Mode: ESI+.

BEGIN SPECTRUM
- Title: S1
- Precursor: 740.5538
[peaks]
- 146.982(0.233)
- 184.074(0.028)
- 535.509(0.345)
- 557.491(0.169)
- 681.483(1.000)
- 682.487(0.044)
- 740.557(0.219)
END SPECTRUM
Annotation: Tentatively the lipid PC O-32:1 (C40H80NO7P, [M+Na]+). Estimated probability 0.55. Eluted at 55.1 min.
Peaks:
146.982 = C2H5NaO4P+
535.509 = C35H67O3+
681.483 = C37H71NaO7P+ loss of C3H9N
740.557 = C40H80NNaO7P+ precursor

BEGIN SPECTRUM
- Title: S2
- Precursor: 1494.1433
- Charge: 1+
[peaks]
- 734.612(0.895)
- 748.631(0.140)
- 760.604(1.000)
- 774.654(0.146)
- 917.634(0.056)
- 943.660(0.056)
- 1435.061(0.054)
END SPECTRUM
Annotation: Best ion formula, uncertain: C80H164N2NaO16P2+. Another ion of the same compound would help confirm this. Some main peaks are unassigned, so the spectrum may be mixed. Eluted at 55.4 min.

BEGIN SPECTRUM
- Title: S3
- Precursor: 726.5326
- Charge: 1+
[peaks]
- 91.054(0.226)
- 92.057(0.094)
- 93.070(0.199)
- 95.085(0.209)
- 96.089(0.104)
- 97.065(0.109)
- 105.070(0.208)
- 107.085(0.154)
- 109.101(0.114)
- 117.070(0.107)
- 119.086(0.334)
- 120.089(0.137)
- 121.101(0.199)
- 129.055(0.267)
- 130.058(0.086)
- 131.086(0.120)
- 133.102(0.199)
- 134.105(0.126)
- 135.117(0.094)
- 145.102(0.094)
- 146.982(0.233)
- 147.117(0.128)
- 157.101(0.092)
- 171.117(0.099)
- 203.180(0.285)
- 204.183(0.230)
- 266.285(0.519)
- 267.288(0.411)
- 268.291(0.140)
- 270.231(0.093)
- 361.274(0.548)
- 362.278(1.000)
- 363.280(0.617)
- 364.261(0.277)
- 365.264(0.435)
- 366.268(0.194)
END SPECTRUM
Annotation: Best ion formula, uncertain: C41H75NO7P+. What was isolated is the M+2 isotope of that ion. Estimated probability 0.58. Eluted at 55.4 min.

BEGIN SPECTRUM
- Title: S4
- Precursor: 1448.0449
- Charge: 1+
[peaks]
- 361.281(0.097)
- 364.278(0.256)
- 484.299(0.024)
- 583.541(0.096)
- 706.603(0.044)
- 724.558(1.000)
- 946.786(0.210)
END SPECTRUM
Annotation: Best ion formula, uncertain: C82H149N2O14P2+. Another ion of the same compound would help confirm this. Some main peaks are unassigned, so the spectrum may be mixed. Eluted at 55.5 min.

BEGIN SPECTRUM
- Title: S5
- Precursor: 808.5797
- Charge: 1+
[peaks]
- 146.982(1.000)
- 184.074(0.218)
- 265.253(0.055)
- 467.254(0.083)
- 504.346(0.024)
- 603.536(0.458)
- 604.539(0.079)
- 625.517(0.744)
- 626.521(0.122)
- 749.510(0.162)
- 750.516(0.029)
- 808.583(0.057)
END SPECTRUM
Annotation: The ion is C44H84NNaO8P+. Class: Glycerophospholipids. Estimated probability 0.95. Eluted at 56.0 min.
Peaks:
146.982 = C2H5NaO4P+
265.253 = C18H33O+
467.254 = C23H41NaO6P+
749.510 = C41H75NaO8P+ loss of C3H9N
808.583 = C44H84NNaO8P+ precursor

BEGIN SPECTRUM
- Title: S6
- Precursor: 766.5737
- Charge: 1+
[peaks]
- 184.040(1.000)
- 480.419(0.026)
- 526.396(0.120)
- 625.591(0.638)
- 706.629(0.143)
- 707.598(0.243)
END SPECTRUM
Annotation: Tentatively the lipid PC 36:3 (C44H82NO8P, [M+H-H2O]+). This scan alone may not settle the call. Estimated probability 0.64. Eluted at 55.2 min.
Peaks:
184.040 = C11H6NO2+
625.591 = C43H77O2+ loss of CH4NO5P

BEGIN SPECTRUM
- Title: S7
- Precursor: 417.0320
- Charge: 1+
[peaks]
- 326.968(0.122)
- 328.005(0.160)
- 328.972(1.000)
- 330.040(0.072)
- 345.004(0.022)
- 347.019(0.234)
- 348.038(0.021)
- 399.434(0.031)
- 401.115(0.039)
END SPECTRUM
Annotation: Reads as inorganic or metal-containing ion. This scan alone may not settle the call. Estimated probability 0.78. Eluted at 55.8 min.

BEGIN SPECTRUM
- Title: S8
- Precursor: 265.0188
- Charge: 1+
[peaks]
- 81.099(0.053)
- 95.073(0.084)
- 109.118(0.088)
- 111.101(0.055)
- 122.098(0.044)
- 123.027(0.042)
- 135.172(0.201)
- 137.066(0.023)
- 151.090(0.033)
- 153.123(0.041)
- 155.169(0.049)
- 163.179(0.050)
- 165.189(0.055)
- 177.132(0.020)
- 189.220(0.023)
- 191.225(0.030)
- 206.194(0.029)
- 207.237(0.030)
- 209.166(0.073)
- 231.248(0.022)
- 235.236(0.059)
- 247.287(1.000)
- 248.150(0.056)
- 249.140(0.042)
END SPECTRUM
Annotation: Reads as inorganic or metal-containing ion. This scan alone may not settle the call. Estimated probability 0.78. Eluted at 55.7 min.

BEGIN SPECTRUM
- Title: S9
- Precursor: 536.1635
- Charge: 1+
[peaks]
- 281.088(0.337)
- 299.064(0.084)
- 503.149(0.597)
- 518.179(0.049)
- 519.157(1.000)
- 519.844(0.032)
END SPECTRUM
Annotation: Reads as siloxane background ion. This scan alone may not settle the call. Estimated probability 0.93. Eluted at 55.6 min.

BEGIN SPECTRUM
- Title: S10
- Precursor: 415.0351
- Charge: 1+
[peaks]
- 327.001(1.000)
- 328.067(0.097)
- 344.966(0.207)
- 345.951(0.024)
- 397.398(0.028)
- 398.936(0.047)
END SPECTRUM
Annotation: Reads as inorganic or metal-containing ion. This scan alone may not settle the call. Estimated probability 0.78. Eluted at 55.6 min.

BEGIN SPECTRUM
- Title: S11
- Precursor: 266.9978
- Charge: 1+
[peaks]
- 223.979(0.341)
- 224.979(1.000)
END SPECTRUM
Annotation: Reads as inorganic or metal-containing ion. This scan alone may not settle the call. Estimated probability 0.78. Eluted at 55.7 min.

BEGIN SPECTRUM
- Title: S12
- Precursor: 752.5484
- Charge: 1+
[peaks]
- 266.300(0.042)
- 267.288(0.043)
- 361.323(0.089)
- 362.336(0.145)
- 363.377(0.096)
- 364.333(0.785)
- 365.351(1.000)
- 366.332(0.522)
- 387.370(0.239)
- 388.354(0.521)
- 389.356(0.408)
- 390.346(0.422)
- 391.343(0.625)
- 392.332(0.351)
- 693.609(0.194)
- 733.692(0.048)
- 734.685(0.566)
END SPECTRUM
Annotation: Best ion formula, uncertain: C43H77NO7P+. What was isolated is the M+2 isotope of that ion. Eluted at 55.8 min.

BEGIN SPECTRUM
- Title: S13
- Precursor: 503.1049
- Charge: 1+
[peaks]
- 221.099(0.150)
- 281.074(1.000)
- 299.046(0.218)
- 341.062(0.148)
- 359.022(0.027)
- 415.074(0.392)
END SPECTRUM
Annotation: Reads as siloxane background ion. This scan alone may not settle the call. Estimated probability 0.93. Eluted at 55.6 min.

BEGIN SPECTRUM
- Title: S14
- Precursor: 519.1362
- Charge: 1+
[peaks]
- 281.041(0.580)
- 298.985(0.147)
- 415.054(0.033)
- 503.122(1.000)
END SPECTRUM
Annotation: Reads as siloxane background ion. This scan alone may not settle the call. Estimated probability 0.93. Eluted at 55.8 min.

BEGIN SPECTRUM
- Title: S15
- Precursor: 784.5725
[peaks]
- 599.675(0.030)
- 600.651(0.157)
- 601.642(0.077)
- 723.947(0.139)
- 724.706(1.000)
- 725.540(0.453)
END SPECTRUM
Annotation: Best ion formula, uncertain: C42H82NNaO8P+. What was isolated is the M+2 isotope of that ion. Eluted at 56.0 min.

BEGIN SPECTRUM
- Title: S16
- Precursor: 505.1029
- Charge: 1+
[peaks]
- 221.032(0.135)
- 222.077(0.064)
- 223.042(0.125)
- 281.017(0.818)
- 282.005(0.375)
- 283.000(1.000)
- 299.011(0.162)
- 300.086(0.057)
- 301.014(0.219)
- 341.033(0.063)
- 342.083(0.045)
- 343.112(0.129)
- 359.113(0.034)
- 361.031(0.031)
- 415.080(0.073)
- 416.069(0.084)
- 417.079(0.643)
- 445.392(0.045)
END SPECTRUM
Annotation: Reads as siloxane background ion. This scan alone may not settle the call. Estimated probability 0.93. Eluted at 55.8 min.

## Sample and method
Sample origin: Homo sapiens
MS platform: LTQ Orbitrap Velos
Preparation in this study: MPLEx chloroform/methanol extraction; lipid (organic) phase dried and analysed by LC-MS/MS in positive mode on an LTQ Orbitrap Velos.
Method: lipidomics, positive mode
Time: 24 hours
Treatment: MERS-CoV expressing RFP infection
Material: Calu-3 2B4 cells
Data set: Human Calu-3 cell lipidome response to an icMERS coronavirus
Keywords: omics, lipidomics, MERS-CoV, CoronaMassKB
